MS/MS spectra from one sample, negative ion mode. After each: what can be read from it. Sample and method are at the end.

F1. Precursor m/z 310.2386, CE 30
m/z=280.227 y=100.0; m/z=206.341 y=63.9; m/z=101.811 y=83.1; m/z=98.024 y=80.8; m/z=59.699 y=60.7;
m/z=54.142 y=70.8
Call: The ion is C18H32NO3-. This scan alone may not settle the call. Some main peaks are unassigned, so the spectrum may be mixed. It comes off at 3.4 min.

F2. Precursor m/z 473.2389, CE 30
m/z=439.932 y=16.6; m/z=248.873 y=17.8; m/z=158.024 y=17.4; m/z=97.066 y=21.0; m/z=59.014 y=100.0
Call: Formula: undetermined. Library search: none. The spectrum may be mixed. It comes off at 3.4 min.

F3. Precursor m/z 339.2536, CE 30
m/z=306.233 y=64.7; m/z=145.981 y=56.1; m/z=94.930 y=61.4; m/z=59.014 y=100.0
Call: Tentative composition C20H35O4-. The spectrum may be mixed. It comes off at 3.4 min.

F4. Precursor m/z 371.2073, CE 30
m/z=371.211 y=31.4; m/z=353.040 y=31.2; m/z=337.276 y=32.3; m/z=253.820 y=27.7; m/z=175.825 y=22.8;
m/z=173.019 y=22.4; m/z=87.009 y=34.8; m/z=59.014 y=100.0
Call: Tentative composition C19H31O7-. This scan alone may not settle the call. The spectrum may be mixed. It comes off at 3.4 min.

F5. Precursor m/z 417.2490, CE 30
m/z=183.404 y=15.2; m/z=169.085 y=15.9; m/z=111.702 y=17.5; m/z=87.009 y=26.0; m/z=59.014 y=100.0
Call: Tentative composition C21H37O8-. This scan alone may not settle the call. (p = 0.86) The spectrum may be mixed. It comes off at 3.4 min.
Peak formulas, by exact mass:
- 87.009: C3H3O3-
- 59.014: C2H3O2-

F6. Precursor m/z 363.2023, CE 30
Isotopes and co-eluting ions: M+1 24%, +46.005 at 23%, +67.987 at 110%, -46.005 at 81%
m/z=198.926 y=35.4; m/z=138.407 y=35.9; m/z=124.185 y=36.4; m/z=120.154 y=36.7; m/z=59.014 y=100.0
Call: The ion is C17H31O8-. This scan alone may not settle the call. Some main peaks are unassigned, so the spectrum may be mixed. It comes off at 3.4 min.

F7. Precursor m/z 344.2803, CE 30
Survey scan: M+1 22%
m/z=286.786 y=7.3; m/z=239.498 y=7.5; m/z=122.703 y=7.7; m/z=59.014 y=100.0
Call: The ion is C19H38NO4-. This scan alone may not settle the call. (p = 0.98). It comes off at 3.4 min.
Peak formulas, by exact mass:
- 59.014: C2H3O2-

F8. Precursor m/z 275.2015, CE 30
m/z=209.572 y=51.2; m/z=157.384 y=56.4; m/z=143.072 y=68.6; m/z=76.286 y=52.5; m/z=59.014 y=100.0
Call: Tentative composition C18H27O2-. This scan alone may not settle the call. The spectrum may be mixed. It comes off at 3.4 min.

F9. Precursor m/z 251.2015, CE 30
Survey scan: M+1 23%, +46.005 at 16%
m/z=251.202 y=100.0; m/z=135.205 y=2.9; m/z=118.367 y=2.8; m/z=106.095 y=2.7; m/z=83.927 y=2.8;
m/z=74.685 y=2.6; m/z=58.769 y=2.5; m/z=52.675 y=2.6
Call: The ion is C16H27O2-. This scan alone may not settle the call. It comes off at 3.4 min.

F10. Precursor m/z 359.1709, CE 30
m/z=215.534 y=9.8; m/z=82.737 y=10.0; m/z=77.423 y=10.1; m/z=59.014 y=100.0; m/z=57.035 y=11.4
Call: The ion is C17H27O8-. This scan alone may not settle the call. (p = 0.96) The spectrum may be mixed. It comes off at 3.4 min.
Peak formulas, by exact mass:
- 59.014: C2H3O2-
- 57.035: C3H5O-

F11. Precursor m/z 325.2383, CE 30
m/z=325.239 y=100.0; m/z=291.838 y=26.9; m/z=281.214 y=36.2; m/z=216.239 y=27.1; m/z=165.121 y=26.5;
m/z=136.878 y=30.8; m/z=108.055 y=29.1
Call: The ion is C19H33O4-. This scan alone may not settle the call. The spectrum may be mixed. It comes off at 3.4 min.

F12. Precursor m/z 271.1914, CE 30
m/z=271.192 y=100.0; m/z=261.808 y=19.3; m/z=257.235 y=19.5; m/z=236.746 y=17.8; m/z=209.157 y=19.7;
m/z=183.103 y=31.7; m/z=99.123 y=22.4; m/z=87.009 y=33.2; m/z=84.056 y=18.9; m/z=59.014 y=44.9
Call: Tentative composition C15H27O4-. The spectrum may be mixed. It comes off at 3.4 min.

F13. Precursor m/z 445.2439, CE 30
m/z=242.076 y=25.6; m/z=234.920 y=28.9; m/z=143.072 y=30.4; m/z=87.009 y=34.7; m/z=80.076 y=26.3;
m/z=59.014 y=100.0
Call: Tentative composition C22H37O9-. This scan alone may not settle the call. (p = 0.89) The spectrum may be mixed. It comes off at 3.4 min.
Peak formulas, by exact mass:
- 143.072: C7H11O3-
- 87.009: C3H3O3-
- 59.014: C2H3O2-

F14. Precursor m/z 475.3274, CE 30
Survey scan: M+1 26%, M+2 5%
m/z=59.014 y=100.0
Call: Tentative composition C25H47O8-. This scan alone may not settle the call. (p = 0.82). It comes off at 3.4 min.
Peak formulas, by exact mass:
- 59.014: C2H3O2-

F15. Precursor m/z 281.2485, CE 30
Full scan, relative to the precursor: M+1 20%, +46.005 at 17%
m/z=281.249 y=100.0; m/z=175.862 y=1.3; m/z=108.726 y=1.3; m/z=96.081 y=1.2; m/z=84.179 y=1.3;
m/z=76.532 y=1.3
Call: Tentative composition C18H33O2-. This scan alone may not settle the call. It comes off at 3.4 min.

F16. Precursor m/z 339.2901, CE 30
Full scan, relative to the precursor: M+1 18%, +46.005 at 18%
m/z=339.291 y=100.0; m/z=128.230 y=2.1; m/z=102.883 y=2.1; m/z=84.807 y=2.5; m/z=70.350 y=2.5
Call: Tentative composition C21H39O3-. This scan alone may not settle the call. It comes off at 3.4 min.

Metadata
Sample origin: Caenorhabditis elegans
MS platform: Thermo Orbitrap ID-X Tribrid
Study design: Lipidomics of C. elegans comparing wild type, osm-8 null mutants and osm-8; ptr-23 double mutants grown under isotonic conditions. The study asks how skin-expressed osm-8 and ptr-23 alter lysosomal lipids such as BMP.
Sample: time: day 1 adult; medium: NGM plates with OP50, 51 mM NaCl; genotype: osm-8(dr170) ptr-23(dr180) double mutant; method: negative mode lipidomics, C18; material: whole worms (day 1 adults)
Title: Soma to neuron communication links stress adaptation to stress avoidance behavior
